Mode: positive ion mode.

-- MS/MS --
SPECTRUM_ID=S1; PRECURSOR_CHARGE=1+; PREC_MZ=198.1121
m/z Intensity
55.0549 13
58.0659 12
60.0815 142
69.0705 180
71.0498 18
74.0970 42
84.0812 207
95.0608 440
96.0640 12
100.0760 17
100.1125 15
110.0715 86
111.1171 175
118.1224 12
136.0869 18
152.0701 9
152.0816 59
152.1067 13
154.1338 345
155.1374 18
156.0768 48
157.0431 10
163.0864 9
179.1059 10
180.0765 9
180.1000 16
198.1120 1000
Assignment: Tentative composition C10H16NO3+. Elutes at 105 s. CE 30.

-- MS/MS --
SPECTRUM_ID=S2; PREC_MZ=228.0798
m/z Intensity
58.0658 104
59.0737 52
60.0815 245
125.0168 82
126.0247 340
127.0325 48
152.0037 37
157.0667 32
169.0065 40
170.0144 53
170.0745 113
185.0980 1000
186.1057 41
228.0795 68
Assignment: Tentative composition C9H14N3O2S+. Another ion of the same compound would help confirm this. Much of the strong signal is not assigned to this ion. Elutes at 106 s. CE 30.

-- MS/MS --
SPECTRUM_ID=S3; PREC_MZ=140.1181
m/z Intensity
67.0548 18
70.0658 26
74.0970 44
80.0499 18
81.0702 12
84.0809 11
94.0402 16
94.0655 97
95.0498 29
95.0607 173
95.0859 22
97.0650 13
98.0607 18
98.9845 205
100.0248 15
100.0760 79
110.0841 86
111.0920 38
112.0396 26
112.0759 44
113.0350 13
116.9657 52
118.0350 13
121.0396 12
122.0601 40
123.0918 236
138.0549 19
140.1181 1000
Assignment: C7H14N3+; most likely C7H13N3 as [M+H]+. No structure assigned. Elutes at 106 s. CE 30.
Fragment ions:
  67.0548: C5H7+ loss of C2H7N3
  70.0658: C4H8N+ loss of C3H6N2
  74.0970: C4H12N+ loss of C3H2N2
  80.0499: C5H6N+ loss of C2H8N2
  81.0702: C6H9+ loss of CH5N3
  84.0809: C5H10N+ loss of C2H4N2
  94.0655: C6H8N+ loss of CH6N2
  95.0607: C5H7N2+ loss of C2H7N
  111.0920: C6H11N2+ loss of CH3N
  123.0918: C7H11N2+ loss of NH3
  140.1181: C7H14N3+ (precursor)

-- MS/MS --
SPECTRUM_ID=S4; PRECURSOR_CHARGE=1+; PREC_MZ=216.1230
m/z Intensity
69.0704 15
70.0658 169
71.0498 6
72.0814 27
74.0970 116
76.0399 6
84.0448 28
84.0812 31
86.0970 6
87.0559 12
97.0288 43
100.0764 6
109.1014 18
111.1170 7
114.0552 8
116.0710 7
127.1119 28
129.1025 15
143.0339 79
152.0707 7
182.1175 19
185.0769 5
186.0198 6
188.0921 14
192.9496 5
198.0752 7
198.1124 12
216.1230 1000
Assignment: C10H18NO4+; most likely C10H17NO4 as [M+H]+. No structure assigned. Elutes at 107 s. CE 30.
Fragment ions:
  69.0704: C5H9+
  70.0658: C4H8N+
  72.0814: C4H10N+
  74.0970: C4H12N+
  84.0448: C4H6NO+
  84.0812: C5H10N+
  97.0288: C5H5O2+
  109.1014: C8H13+
  114.0552: C5H8NO2+
  116.0710: C5H10NO2+
  127.1119: C8H15O+ loss of C2H3NO3
  143.0339: C6H7O4+ loss of C4H11N
  152.0707: C8H10NO2+ loss of C2H8O2
  188.0921: C8H14NO4+ loss of C2H4
  198.1124: C10H16NO3+ loss of H2O
  216.1230: C10H18NO4+ (precursor)

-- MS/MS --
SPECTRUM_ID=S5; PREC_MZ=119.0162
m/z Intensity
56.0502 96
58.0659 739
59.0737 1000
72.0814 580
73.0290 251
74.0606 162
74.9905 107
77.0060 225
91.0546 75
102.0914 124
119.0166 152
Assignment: By mass alone: 73.0290 C3H5O2+. Formula: undetermined. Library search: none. The spectrum may be mixed. Elutes at 107 s. CE 30.

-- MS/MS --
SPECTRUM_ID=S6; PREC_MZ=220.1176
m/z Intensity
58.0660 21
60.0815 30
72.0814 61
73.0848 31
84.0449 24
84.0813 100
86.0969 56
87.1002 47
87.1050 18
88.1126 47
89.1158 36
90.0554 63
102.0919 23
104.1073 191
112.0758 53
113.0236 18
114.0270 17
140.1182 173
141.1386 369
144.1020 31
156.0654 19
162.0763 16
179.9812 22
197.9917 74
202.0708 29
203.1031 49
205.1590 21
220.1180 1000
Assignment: Tentative composition C9H18NO5+. Elutes at 108 s. CE 30.

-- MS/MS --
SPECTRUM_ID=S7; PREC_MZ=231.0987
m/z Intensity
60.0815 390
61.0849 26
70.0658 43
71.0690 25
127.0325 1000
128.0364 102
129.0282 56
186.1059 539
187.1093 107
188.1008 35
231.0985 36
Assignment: Composition C9H16N3O2S+; not identified further. Class: Carboxylic acids and derivatives. The selected precursor is its M+1 isotope peak. Elutes at 112 s. CE 30.

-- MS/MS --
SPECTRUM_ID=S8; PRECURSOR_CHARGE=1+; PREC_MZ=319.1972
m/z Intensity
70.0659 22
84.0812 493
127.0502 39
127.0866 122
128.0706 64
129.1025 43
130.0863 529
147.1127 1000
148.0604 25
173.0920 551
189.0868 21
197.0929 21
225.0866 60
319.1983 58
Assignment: C13H27N4O5+; most likely C13H26N4O5 as [M+H]+. No structure assigned. Class: Carboxylic acids and derivatives. Elutes at 114 s. CE 30.
Fragment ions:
  84.0812: C5H10N+
  127.0866: C6H11N2O+
  128.0706: C6H10NO2+
  129.1025: C6H13N2O+
  130.0863: C6H12NO2+
  147.1127: C6H15N2O2+
  173.0920: C7H13N2O3+
  319.1983: C13H27N4O5+ (precursor)

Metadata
Source: Mus musculus
Acquired on: Thermo Q Exactive Orbitrap
Study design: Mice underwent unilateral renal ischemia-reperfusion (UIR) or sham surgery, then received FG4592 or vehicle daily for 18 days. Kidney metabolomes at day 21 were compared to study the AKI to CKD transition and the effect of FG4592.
Sample metadata: method: positive mode; treatment: sham surgery; time: day 21 after surgery; strain: C57BL/6; material: kidney
Dataset: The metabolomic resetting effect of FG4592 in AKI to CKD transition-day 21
